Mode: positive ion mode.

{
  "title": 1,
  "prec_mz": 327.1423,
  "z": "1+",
  "peakList": [[83.086,10,"C6H11+"],[85.101,6,"C6H13+"],[95.085,13,"C7H11+"],[97.065,10,"C6H9O+"],[97.101,13,"C7H13+"],[99.044,8,"C5H7O2+"],[109.101,14,"C8H13+"],[111.081,8,"C7H11O+"],[111.117,7,"C8H15+"],[113.060,8,"C6H9O2+"],[121.062,30,"C6H10NaO+"],[121.101,10,"C9H13+"],[123.042,100,"C5H8NaO2+"],[123.081,11],[123.117,8,"C9H15+"],[125.021,17,"C4H6NaO3+"],[135.116,6,"C10H15+"],[137.057,82,"C6H10NaO2+"],[137.096,7,"C9H13O+"],[139.073,16,"C6H12NaO2+"],[155.068,9,"C6H12NaO3+"],[155.107,15,"C9H15O2+"],[164.082,9],[179.068,11,"C8H12NaO3+"],[179.143,6,"C12H19O+"],[181.084,11,"C8H14NaO3+"],[191.029,6],[195.099,12,"C9H16NaO3+"],[197.078,80,"C8H14NaO4+"],[211.096,6,"C11H15O4+"],[237.109,10,"C11H18NaO4+ loss of C3H6O3"],[245.227,6],[253.105,27,"C11H18NaO5+ loss of C3H6O2"],[263.237,8],[269.136,7,"C12H22NaO5+ loss of C2H2O2"],[327.141,65,"C14H24NaO7+ (precursor)"]]
}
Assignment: C14H24NaO7+; most likely C14H24O7 as [M+Na]+. No structure assigned. (p = 0.84). RT = 309 s

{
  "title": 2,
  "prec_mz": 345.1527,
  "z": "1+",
  "peakList": [[80.948,13],[82.945,12],[85.065,7,"C5H9O+"],[89.060,13,"C4H9O2+"],[90.063,5],[90.977,11],[97.065,22,"C6H9O+"],[99.044,16,"C5H7O2+"],[101.060,7,"C5H9O2+"],[107.086,9,"C8H11+"],[109.065,10,"C7H9O+"],[109.102,12,"C8H13+"],[111.080,7,"C7H11O+"],[113.060,8,"C6H9O2+"],[115.075,8,"C6H11O2+"],[123.042,100,"C5H8NaO2+"],[123.081,11],[134.090,6],[137.057,55,"C6H10NaO2+"],[139.074,6,"C6H12NaO2+"],[165.052,9,"C7H10NaO3+"],[179.068,12,"C8H12NaO3+"],[197.079,61,"C8H14NaO4+"],[199.058,6,"C7H12NaO5+"],[271.115,34,"C11H20NaO6+ loss of C3H6O2"],[345.151,68,"C14H26NaO8+ (precursor)"]]
}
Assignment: C14H26NaO8+; most likely C14H26O8 as [M+Na]+. No structure assigned. (p = 0.73). RT = 326 s

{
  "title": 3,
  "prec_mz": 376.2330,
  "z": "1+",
  "peakList": [[75.044,6,"C3H7O2+"],[79.055,16,"C6H7+"],[81.070,8,"C6H9+"],[83.049,16,"C5H7O+"],[85.029,9,"C4H5O2+"],[85.065,48,"C5H9O+"],[87.044,12,"C4H7O2+"],[91.054,8,"C7H7+"],[95.049,13,"C6H7O+"],[95.086,21,"C7H11+"],[97.065,97,"C6H9O+"],[99.044,100,"C5H7O2+"],[99.080,11,"C6H11O+"],[101.060,41,"C5H9O2+"],[107.086,6,"C8H11+"],[109.065,16,"C7H9O+"],[109.101,15,"C8H13+"],[111.081,33,"C7H11O+"],[113.060,43,"C6H9O2+"],[113.096,10,"C7H13O+"],[115.076,38,"C6H11O2+"],[123.080,46],[125.060,8,"C7H9O2+"],[125.096,9,"C8H13O+"],[131.071,19,"C6H11O3+"],[137.097,9,"C9H13O+"],[139.075,7,"C8H11O2+"],[141.091,37,"C8H13O2+"],[142.099,15],[155.106,6,"C9H15O2+"],[169.086,6,"C9H13O3+"],[283.829,6],[291.969,5],[337.126,6]]
}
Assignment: Ion formula probably C18H34NO7+. (p = 0.82). RT = 305 s

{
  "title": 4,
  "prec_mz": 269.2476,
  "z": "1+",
  "peakList": [[81.070,24,"C6H9+"],[83.086,27,"C6H11+"],[85.065,10,"C5H9O+"],[93.070,6,"C7H9+"],[95.086,47,"C7H11+"],[97.065,6,"C6H9O+"],[97.101,18,"C7H13+"],[107.086,16,"C8H11+"],[109.065,8,"C7H9O+"],[109.101,100,"C8H13+"],[111.081,6,"C7H11O+"],[111.117,23,"C8H15+"],[115.075,7,"C6H11O2+"],[121.101,28,"C9H13+"],[123.042,41],[123.080,13],[123.117,76,"C9H15+"],[127.112,26,"C8H15O+"],[135.117,27,"C10H15+"],[137.058,8],[137.133,42,"C10H17+"],[149.132,27],[151.148,14,"C11H19+"],[163.148,25],[165.090,9],[165.164,7,"C12H21+"],[167.107,6],[177.164,13],[181.084,39],[191.179,29,"C14H23+ loss of C3H10O2"],[193.195,7,"C14H25+ loss of C3H8O2"],[195.100,9],[211.095,15],[233.226,18,"C17H29+ loss of 2 H2O"],[237.110,13],[269.247,17,"C17H33O2+ (precursor)"]]
}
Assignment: C17H33O2+; most likely C17H32O2 as [M+H]+. No structure assigned. (p = 0.78). RT = 321 s

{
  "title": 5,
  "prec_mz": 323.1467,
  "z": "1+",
  "peakList": [[90.976,3],[95.085,2,"C7H11+"],[97.065,1,"C6H9O+"],[109.101,1,"C8H13+"],[111.005,1,"C3H4NaO3+"],[113.060,1,"C6H9O2+"],[121.062,2,"C6H10NaO+"],[123.042,10,"C5H8NaO2+"],[123.080,3],[137.057,4,"C6H10NaO2+"],[137.096,2,"C9H13O+"],[177.089,6,"C9H14NaO2+"],[179.067,2,"C8H12NaO3+"],[187.070,1],[191.067,2,"C9H12NaO3+"],[193.084,9,"C9H14NaO3+"],[201.868,1],[205.083,1,"C10H14NaO3+"],[207.135,3,"C11H20NaO2+"],[209.079,6,"C9H14NaO4+"],[219.099,2,"C11H16NaO3+"],[221.151,1,"C12H22NaO2+"],[223.095,3,"C10H16NaO4+"],[235.131,16,"C12H20NaO3+ loss of C3H4O3"],[237.109,5,"C11H18NaO4+ loss of C4H6O2"],[249.109,3,"C12H18NaO4+ loss of C3H6O2"],[249.182,2],[261.179,1],[263.125,3,"C13H20NaO4+ loss of C2H4O2"],[265.075,2],[265.105,26,"C12H18NaO5+ loss of C3H6O"],[277.142,3,"C14H22NaO4+ loss of CH2O2"],[287.201,1],[305.135,1,"C15H22NaO5+ loss of H2O"],[305.210,2],[323.147,100,"C15H24NaO6+ (precursor)"]]
}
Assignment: C15H24NaO6+; most likely C15H24O6 as [M+Na]+. No structure assigned. (p = 0.87). RT = 304 s

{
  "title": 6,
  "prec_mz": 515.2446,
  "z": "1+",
  "peakList": [[97.065,6,"C6H9O+"],[120.054,6],[121.062,10,"C6H10NaO+"],[123.042,100,"C5H8NaO2+"],[123.081,14],[137.057,33,"C6H10NaO2+"],[165.052,7,"C7H10NaO3+"],[177.088,7,"C9H14NaO2+"],[179.068,17,"C8H12NaO3+"],[181.083,17,"C8H14NaO3+"],[193.084,15,"C9H14NaO3+"],[195.099,19,"C9H16NaO3+"],[197.078,26,"C8H14NaO4+"],[209.078,6,"C9H14NaO4+"],[211.095,12,"C11H15O4+"],[237.110,35,"C11H18NaO4+"],[251.126,9,"C12H20NaO4+"],[253.106,6],[267.120,6,"C12H20NaO5+"],[271.113,7,"C20H15O+"],[293.135,6,"C14H22NaO5+"],[311.146,12,"C14H24NaO6+"],[325.161,13,"C15H26NaO6+"],[373.721,5],[385.182,6,"C17H30NaO8+"],[515.241,28,"C23H40NaO11+ (precursor)"]]
}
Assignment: C23H40NaO11+; most likely C23H40O11 as [M+Na]+. No structure assigned. (p = 0.75). RT = 332 s

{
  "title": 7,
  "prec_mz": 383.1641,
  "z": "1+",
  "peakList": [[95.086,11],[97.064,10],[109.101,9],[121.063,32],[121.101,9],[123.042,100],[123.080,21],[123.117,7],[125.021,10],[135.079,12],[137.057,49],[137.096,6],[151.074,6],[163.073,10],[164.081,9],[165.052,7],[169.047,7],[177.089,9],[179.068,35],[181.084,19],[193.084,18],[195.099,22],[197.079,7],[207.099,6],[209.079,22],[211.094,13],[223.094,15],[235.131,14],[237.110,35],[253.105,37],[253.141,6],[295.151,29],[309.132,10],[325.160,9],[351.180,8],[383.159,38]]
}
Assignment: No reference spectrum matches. No confident formula. Fragments with one fitting formula: 137.096 C9H13O+, 123.117 C9H15+, 121.101 C9H13+, 109.101 C8H13+, 95.086 C7H11+. RT = 333 s

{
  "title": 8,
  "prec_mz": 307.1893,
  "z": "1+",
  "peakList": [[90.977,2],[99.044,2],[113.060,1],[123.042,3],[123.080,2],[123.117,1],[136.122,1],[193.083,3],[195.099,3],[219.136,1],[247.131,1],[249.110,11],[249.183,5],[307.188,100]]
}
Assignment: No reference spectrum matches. No confident formula. Fragments with one fitting formula: 123.117 C9H15+, 99.044 C5H7O2+. RT = 305 s

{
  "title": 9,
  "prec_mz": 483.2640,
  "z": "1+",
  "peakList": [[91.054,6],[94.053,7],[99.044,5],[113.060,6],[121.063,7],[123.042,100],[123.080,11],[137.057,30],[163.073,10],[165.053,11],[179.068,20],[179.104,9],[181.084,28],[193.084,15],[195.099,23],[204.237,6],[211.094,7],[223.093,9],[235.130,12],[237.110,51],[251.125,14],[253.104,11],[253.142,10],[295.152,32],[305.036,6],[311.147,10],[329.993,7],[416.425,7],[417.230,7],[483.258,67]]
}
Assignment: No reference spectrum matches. No confident formula. Fragments with one fitting formula: 113.060 C6H9O2+, 91.054 C7H7+. RT = 326 s

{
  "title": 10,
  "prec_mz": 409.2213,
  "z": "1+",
  "peakList": [[79.054,5,"C6H7+"],[95.086,9,"C7H11+"],[97.065,12,"C6H9O+"],[99.044,10,"C5H7O2+"],[107.085,7,"C8H11+"],[109.101,10,"C8H13+"],[111.080,10,"C7H11O+"],[121.062,6,"C6H10NaO+"],[123.042,56,"C5H8NaO2+"],[123.080,22],[137.057,17,"C6H10NaO2+"],[163.073,8,"C8H12NaO2+"],[177.089,13,"C9H14NaO2+"],[179.068,40,"C8H12NaO3+"],[179.104,15,"C9H16NaO2+"],[181.084,14,"C8H14NaO3+"],[193.084,12,"C9H14NaO3+"],[195.099,24,"C9H16NaO3+"],[207.097,6],[209.078,11,"C9H14NaO4+"],[223.094,16,"C10H16NaO4+"],[235.129,6],[237.110,85,"C11H18NaO4+"],[251.125,6,"C12H20NaO4+"],[277.143,6,"C14H22NaO4+"],[291.156,15,"C15H24NaO4+"],[293.137,10,"C14H22NaO5+"],[295.151,12,"C14H24NaO5+"],[305.247,6],[349.197,8],[351.178,28,"C17H28NaO6+ loss of C3H6O"],[351.216,7,"C20H31O5+ loss of H3NaO2"],[366.796,5],[409.221,100,"C20H34NaO7+ (precursor)"]]
}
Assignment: C20H34NaO7+; most likely C20H34O7 as [M+Na]+. No structure assigned. (p = 0.88). RT = 326 s

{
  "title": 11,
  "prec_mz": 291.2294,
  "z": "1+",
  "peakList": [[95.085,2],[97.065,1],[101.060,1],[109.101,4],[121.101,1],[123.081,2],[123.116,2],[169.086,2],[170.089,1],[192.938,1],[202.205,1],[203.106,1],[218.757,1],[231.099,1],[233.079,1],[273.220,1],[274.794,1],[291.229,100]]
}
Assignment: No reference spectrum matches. No confident formula. Mass differences fit H2O to 273.220. Fragments with one fitting formula: 123.116 C9H15+, 109.101 C8H13+, 97.065 C6H9O+, 95.085 C7H11+. RT = 320 s

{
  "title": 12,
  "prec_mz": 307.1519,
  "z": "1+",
  "peakList": [[79.906,2],[81.070,2,"C6H9+"],[90.977,6],[95.086,5,"C7H11+"],[97.065,4,"C6H9O+"],[99.044,3,"C5H7O2+"],[109.101,4,"C8H13+"],[111.081,2,"C7H11O+"],[113.060,5,"C6H9O2+"],[114.063,2],[121.101,2,"C9H13+"],[123.042,6,"C5H8NaO2+"],[123.080,4],[123.117,3,"C9H15+"],[149.133,3,"C11H17+"],[163.075,2,"C10H11O2+"],[179.107,3,"C11H15O2+"],[193.083,6,"C9H14NaO3+"],[195.100,2,"C9H16NaO3+"],[219.136,6,"C12H20NaO2+ loss of C3H4O3"],[221.007,2],[249.110,31,"C12H18NaO4+ loss of C3H6O"],[249.183,6],[307.152,100,"C15H24NaO5+ (precursor)"]]
}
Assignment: Ion formula probably C15H24NaO5+. This spectrum alone may not be enough to confirm it. (p = 0.83). RT = 319 s

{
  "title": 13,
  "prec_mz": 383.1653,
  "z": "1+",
  "peakList": [[97.065,6,"C6H9O+"],[109.102,5,"C8H13+"],[113.060,7,"C6H9O2+"],[121.062,58,"C6H10NaO+"],[121.101,5,"C9H13+"],[123.042,100,"C5H8NaO2+"],[123.080,14],[125.021,7,"C4H6NaO3+"],[135.078,23,"C7H12NaO+"],[137.057,81,"C6H10NaO2+"],[139.037,6,"C5H8NaO3+"],[151.073,11,"C7H12NaO2+"],[153.052,11,"C6H10NaO3+"],[163.073,11,"C8H12NaO2+"],[164.081,18],[165.052,9,"C7H10NaO3+"],[169.047,8,"C6H10NaO4+"],[177.089,9,"C9H14NaO2+"],[179.068,21,"C8H12NaO3+"],[179.105,5,"C9H16NaO2+"],[181.084,16,"C8H14NaO3+"],[193.084,17,"C9H14NaO3+"],[195.099,14,"C9H16NaO3+"],[197.079,9,"C8H14NaO4+"],[209.079,14,"C9H14NaO4+"],[211.094,12,"C9H16NaO4+"],[223.094,8,"C10H16NaO4+"],[235.130,11,"C12H20NaO3+"],[237.110,17,"C11H18NaO4+"],[251.126,6,"C12H20NaO4+"],[253.105,37,"C11H18NaO5+"],[253.142,8],[295.151,23,"C14H24NaO5+ loss of C3H4O3"],[309.133,7,"C16H21O6+ loss of CH7NaO2"],[315.189,5],[383.161,37]]
}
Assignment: C17H28NaO8+; most likely C17H28O8 as [M+Na]+. No structure assigned. (p = 0.83). RT = 310 s

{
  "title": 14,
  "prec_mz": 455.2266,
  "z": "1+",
  "peakList": [[97.065,11,"C6H9O+"],[99.044,8,"C5H7O2+"],[109.101,14,"C8H13+"],[123.042,62,"C5H8NaO2+"],[123.081,13],[123.117,10,"C9H15+"],[137.057,26,"C6H10NaO2+"],[137.096,7,"C9H13O+"],[139.073,12,"C6H12NaO2+"],[139.111,7,"C9H15O+"],[151.073,9,"C7H12NaO2+"],[153.053,11,"C6H10NaO3+"],[165.052,8,"C7H10NaO3+"],[177.089,11,"C9H14NaO2+"],[179.068,14,"C8H12NaO3+"],[179.104,8,"C9H16NaO2+"],[181.083,19,"C8H14NaO3+"],[193.084,43,"C9H14NaO3+"],[195.100,21,"C9H16NaO3+"],[197.078,14,"C8H14NaO4+"],[207.099,8,"C10H16NaO3+"],[209.078,52,"C9H14NaO4+"],[211.094,8,"C9H16NaO4+"],[235.131,8,"C12H20NaO3+"],[237.109,36,"C11H18NaO4+"],[251.089,8,"C11H16NaO5+"],[251.126,12,"C12H20NaO4+"],[267.120,26,"C12H20NaO5+"],[280.071,7],[295.152,31,"C14H24NaO5+"],[307.151,8,"C15H24NaO5+"],[311.149,10,"C16H23O6+"],[325.161,14,"C15H26NaO6+"],[367.170,8],[381.191,9,"C20H29O7+ loss of CH7NaO2"],[455.224,100,"C21H36NaO9+ (precursor)"]]
}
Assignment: C21H36NaO9+; most likely C21H36O9 as [M+Na]+. No structure assigned. (p = 0.90). RT = 333 s

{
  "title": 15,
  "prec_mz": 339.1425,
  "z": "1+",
  "peakList": [[81.070,6,"C6H9+"],[83.085,5,"C6H11+"],[91.870,5],[95.086,10,"C7H11+"],[97.065,7,"C6H9O+"],[107.085,7,"C8H11+"],[109.101,8,"C8H13+"],[111.005,5,"C3H4NaO3+"],[111.080,5,"C7H11O+"],[113.060,7,"C6H9O2+"],[121.063,13,"C6H10NaO+"],[121.101,6,"C9H13+"],[123.042,48,"C5H8NaO2+"],[123.080,13],[123.117,6,"C9H15+"],[125.021,10,"C4H6NaO3+"],[125.097,7,"C8H13O+"],[137.057,53,"C6H10NaO2+"],[163.072,9,"C8H12NaO2+"],[165.052,6,"C7H10NaO3+"],[165.090,5],[177.089,11,"C9H14NaO2+"],[179.068,12,"C8H12NaO3+"],[191.068,6,"C9H12NaO3+"],[193.083,12,"C9H14NaO3+"],[195.100,6],[209.078,100,"C9H14NaO4+"],[219.100,5,"C11H16NaO3+"],[223.095,10,"C10H16NaO4+"],[235.130,14,"C12H20NaO3+"],[237.110,7,"C11H18NaO4+"],[251.126,6,"C12H20NaO4+ loss of C3H4O3"],[265.104,20,"C12H18NaO5+ loss of C3H6O2"],[281.101,9],[321.279,6],[339.141,81,"C15H24NaO7+ (precursor)"]]
}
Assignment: C15H24NaO7+; most likely C15H24O7 as [M+Na]+. No structure assigned. (p = 0.88). RT = 325 s

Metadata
Species: Marinobacter
Acquired on: Q Exactive
Preparation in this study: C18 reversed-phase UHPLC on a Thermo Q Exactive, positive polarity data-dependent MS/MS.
Run type: standard
Material: standard mix
Project: Bacterial inhibitory zone exp 20190118
Repository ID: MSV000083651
